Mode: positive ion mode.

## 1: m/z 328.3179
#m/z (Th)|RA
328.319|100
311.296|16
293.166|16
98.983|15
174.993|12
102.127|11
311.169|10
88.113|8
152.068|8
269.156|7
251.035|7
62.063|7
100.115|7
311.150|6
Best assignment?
Ion formula probably C20H42NO2+. Retention time: 196 s.

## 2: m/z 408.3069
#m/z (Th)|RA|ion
149.023|100|C8H5O3+
391.283|57|C24H39O4+ (NH3 lost)
250.177|30|
221.175|26|C11H25O4+
408.308|25|precursor
167.033|15|C8H7O4+
279.159|11|C16H23O4+
362.301|9|
266.172|8|
What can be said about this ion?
C24H42NO4+; most likely C24H38O4 as [M+NH4]+. No structure assigned. (p = 0.87). Retention time: 197 s.
Candidates for C24H38O4 [M+NH4]+, with the chance of each: Bis(2-ethylhexyl) terephthalate, CCCCC(CC)COC(=O)c1ccc(C(=O)OCC(CC)CCCC)cc1: 0.30 | bis(2-ethylhexyl) benzene-1,3-dicarboxylate, CCCCC(CC)COC(=O)c1cccc(C(=O)OCC(CC)CCCC)c1: 0.09 | dioctyl benzene-1,4-dicarboxylate, CCCCCCCCOC(=O)c1ccc(C(=O)OCCCCCCCC)cc1: 0.06 | bis(6-methylheptyl) benzene-1,3-dicarboxylate, CC(C)CCCCCOC(=O)c1cccc(C(=O)OCCCCCC(C)C)c1: 0.04 | dioctyl benzene-1,3-dicarboxylate, CCCCCCCCOC(=O)c1cccc(C(=O)OCCCCCCCC)c1: 0.04 | something else: 0.47

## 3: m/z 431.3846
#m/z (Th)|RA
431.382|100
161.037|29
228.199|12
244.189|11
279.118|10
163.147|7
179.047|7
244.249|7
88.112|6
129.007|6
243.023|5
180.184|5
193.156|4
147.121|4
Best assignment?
Fragments with one fitting formula: 88.112 C5H14N+. Retention time: 197 s.

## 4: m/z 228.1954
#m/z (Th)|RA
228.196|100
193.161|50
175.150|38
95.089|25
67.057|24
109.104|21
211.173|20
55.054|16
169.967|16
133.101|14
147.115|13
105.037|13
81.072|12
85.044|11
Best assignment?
Neutral losses: H2O + NH3 to 193.161. Fragments with one fitting formula: 55.054 C4H7+. Retention time: 199 s.

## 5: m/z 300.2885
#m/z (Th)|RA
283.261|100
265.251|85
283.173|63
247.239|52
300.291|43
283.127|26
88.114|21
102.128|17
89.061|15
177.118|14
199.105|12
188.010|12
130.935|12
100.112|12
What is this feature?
Composition C18H38NO2+; not identified further. This scan alone may not settle the call. Retention time: 202 s.

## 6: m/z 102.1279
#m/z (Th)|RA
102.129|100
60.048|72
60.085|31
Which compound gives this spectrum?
Ion formula probably C6H16N+. Retention time: 204 s.

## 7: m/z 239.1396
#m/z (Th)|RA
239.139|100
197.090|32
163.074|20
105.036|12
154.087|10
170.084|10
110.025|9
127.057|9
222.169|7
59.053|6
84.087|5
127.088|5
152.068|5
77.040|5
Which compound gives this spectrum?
Ion formula probably C12H19N2O3+. The call may need more than this one scan. Retention time: 204 s.

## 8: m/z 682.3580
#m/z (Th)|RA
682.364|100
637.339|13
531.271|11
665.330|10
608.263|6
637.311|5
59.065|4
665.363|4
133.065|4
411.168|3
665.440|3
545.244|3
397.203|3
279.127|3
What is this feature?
Neutral losses: CH3NO to 637.339. Retention time: 206 s.

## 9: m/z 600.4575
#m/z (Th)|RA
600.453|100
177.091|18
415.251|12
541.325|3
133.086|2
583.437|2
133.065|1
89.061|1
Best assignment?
Formula candidates: C37H62NO5+, score 0.48. Neutral losses: NH3 to 583.437. Retention time: 207 s.

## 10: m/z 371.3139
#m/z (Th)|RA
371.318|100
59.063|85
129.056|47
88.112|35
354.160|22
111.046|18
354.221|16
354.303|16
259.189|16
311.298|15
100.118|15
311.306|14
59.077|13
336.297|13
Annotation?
Ion formula probably C22H43O4+. Retention time: 209 s.

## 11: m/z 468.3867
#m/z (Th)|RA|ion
468.390|100|precursor
283.176|61|C12H27O7+
451.360|23|C24H51O7+ (NH3 lost)
133.085|10|
177.111|7|
89.061|5|
433.379|4|
195.119|3|
221.145|3|
Identity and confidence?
[M+NH4]+ of C24H50O7; a weak lead is Hexaethylene glycol monododecyl ether, CCCCCCCCCCCCOCCOCCOCCOCCOCCOCCO or something close to it. Class: Organooxygen compounds. (p = 0.51). Retention time: 209 s.
Candidates for C24H50O7 [M+NH4]+, with the chance of each: Hexaethylene glycol monododecyl ether, CCCCCCCCCCCCOCCOCCOCCOCCOCCOCCO: 0.27 | CCCCCCCCCCC(C)OCCOCCOCCOCCOCCOCCO (in silico): 0.04 | CCCCCCCC(CCCC)OCCOCCOCCOCCOCCOCCO: 0.03 | something else: 0.66

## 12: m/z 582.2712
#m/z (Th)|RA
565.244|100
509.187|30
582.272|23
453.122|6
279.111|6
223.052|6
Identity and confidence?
Ion formula probably C29H46NO7P2+. Retention time: 210 s.

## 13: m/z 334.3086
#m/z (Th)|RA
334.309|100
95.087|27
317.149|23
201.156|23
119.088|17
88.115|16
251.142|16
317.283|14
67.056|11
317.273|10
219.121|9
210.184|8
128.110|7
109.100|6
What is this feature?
Ion formula probably C22H40NO+. Retention time: 212 s.

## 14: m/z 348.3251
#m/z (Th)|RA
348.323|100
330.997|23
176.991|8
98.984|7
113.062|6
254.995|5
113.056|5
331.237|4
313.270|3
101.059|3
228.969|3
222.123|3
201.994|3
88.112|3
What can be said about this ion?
Fragments with one fitting formula: 88.112 C5H14N+. Retention time: 212 s.

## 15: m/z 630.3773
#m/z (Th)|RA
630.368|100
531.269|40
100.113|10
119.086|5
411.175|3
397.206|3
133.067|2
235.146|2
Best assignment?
Fragments with one fitting formula: 119.086 C9H11+, 100.113 C6H14N+. Retention time: 213 s.

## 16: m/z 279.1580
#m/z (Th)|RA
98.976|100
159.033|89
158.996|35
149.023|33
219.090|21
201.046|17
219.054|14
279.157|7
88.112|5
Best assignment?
Likely calcium adduct ion: CaC10H27N2O4+. (p = 0.73). Retention time: 217 s.

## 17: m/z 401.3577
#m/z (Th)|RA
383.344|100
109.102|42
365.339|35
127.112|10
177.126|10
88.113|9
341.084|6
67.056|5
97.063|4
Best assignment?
Ion formula probably C24H49O4+. This scan alone may not settle the call. Retention time: 218 s.

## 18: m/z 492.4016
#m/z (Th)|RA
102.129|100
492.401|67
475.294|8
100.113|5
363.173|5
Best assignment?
Formula candidates: C30H54NO4+, score 0.55. The first would be C30H53NO4 as [M+H]+. If C30H54NO4+: main product ions: 102.129 C6H16N+, 100.113 C6H14N+. Retention time: 218 s.

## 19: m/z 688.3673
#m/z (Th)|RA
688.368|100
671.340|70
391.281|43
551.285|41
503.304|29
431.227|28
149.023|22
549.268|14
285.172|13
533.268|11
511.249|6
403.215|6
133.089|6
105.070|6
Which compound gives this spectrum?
Fragments with one fitting formula: 105.070 C8H9+. Retention time: 219 s.

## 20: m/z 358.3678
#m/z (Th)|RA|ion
358.367|100|precursor
298.310|21|C19H40NO+ (C3H8O lost)
341.092|19|
340.357|4|C22H46NO+ (H2O lost)
229.039|2|
What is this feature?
Ion formula probably C22H48NO2+. (p = 0.83). Retention time: 220 s.

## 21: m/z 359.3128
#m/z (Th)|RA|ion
341.303|100|C21H41O3+ (H2O lost)
359.314|54|precursor
342.097|33|
267.268|28|C18H35O+ (C3H8O3 lost)
299.313|26|
285.277|8|C18H37O2+ (C3H6O2 lost)
341.363|8|
81.072|6|
57.073|5|
Which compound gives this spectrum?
A weak lead: MG 18:0, C21H42O4, [M+H]+. (p = 0.66). Retention time: 220 s.

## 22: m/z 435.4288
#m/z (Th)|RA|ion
100.113|100|C6H14N+
435.429|86|precursor
375.283|10|
83.086|9|C6H11+
88.113|8|C5H14N+
352.185|8|
375.268|5|
Best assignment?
Ion formula probably C28H55N2O+. This scan alone may not settle the call. (p = 0.69). Retention time: 228 s.

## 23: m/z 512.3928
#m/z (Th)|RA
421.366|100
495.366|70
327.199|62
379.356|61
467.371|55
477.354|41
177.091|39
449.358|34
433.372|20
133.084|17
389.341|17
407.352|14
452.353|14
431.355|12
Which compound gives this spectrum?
Unknown. Retention time: 229 s.

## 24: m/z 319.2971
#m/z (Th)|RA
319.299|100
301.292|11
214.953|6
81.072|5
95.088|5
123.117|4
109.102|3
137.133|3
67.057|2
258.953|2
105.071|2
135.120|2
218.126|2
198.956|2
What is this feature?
Composition C22H39O+; not identified further. Retention time: 230 s.

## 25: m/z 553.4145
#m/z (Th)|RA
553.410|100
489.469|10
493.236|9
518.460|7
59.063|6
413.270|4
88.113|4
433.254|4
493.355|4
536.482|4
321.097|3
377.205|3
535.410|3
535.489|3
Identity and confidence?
Neutral losses: H2O to 535.410. Retention time: 232 s.

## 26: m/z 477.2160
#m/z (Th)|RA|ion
435.167|100|C19H33O7P2+ (C3H6 lost)
477.214|63|precursor
229.002|49|C5H11O6P2+
183.042|23|
379.107|14|C15H25O7P2+ (C7H14 lost)
165.031|12|C5H10O4P+
417.160|11|C19H31O6P2+ (C3H8O lost)
117.011|5|
147.020|5|C5H8O3P+
Identity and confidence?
Ion formula probably C22H39O7P2+. Class: Benzene and substituted derivatives. (p = 0.74). Retention time: 238 s.

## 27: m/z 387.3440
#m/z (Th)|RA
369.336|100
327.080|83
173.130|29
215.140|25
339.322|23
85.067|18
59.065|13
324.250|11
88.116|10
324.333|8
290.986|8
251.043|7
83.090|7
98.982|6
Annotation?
A weak lead: MG 20:0, C23H46O4, [M+H]+. Retention time: 240 s.

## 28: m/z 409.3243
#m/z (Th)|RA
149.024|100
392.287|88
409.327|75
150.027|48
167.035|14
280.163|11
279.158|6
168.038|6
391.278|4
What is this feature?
Composition C23H46NaO4+; not identified further. This ion alone may not settle the call. Retention time: 241 s.

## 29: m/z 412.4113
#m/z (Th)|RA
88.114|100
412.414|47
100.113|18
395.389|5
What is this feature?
Composition C26H54NO2+; not identified further. This scan alone may not settle the call. Retention time: 241 s.

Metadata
Source: Rattus norvegicus
Study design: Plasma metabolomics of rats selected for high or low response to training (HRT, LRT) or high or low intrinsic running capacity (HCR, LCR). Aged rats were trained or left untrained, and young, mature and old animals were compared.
Material: plasma
Strain: high capacity runner (HCR)
Sex: Male
Treatment: untrained control
Method: RP LC-QTOF
Time: 14 week of age
Dataset: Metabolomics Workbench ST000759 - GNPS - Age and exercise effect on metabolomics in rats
